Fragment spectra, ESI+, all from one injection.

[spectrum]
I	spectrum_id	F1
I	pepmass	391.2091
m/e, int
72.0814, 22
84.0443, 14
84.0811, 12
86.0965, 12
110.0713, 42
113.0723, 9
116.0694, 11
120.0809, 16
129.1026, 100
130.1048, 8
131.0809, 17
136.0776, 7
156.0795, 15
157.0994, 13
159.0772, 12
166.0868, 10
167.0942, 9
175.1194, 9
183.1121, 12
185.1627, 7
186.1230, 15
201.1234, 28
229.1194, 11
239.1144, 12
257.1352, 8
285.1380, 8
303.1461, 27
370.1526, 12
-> By mass alone: 131.0809 C5H11N2O2+, 129.1026 C6H13N2O+, 120.0809 C8H10N+, 110.0713 C5H8N3+, 86.0965 C5H12N+, 84.0811 C5H10N+, 84.0443 C4H6NO+. Possible markers: 120.0809 (phenylalanine immonium), 110.0713 (histidine immonium). Formula: undetermined. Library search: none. It comes off at 203 s.

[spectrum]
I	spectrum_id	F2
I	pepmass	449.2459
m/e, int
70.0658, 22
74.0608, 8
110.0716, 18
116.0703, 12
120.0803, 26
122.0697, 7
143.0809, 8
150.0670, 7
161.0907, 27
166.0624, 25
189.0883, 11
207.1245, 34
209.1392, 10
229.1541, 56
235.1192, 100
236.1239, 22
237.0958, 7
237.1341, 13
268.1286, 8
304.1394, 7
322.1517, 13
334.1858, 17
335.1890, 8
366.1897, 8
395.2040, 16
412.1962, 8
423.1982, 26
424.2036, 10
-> Reads as magnesium adduct ion (MgC17H37N4O8+). (p = 0.81). It comes off at 240 s.

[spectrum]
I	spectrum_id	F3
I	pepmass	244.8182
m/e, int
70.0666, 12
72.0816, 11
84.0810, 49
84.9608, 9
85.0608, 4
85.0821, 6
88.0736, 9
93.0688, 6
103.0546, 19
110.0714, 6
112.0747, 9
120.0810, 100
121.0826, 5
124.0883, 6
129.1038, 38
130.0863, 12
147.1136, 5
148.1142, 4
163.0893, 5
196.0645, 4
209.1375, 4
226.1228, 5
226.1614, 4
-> Formula: undetermined. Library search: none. It comes off at 177 s.

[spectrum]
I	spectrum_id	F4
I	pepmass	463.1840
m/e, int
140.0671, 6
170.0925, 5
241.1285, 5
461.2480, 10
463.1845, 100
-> Composition C24H28N2NaO6+; not identified further. Another ion of the same compound would help confirm this. It comes off at 270 s.

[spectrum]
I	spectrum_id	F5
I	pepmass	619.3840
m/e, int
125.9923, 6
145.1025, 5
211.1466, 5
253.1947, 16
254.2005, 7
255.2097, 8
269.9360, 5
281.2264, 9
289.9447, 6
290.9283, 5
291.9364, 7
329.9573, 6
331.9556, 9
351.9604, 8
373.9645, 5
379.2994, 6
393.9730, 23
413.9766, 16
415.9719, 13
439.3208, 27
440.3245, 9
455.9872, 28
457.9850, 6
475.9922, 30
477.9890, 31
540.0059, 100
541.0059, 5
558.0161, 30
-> Ion formula probably C35H55O9+. Another ion of the same compound would help confirm this. Much of the strong signal is not assigned to this ion. It comes off at 433 s.

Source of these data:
Organism: Acinonyx jubatus
Acquired on: maXis
Time: Pre-transition
Method: C18 positive ESI maXis
Material: feces
Treatment: diet change to new meat diet
Health: healthy
Project: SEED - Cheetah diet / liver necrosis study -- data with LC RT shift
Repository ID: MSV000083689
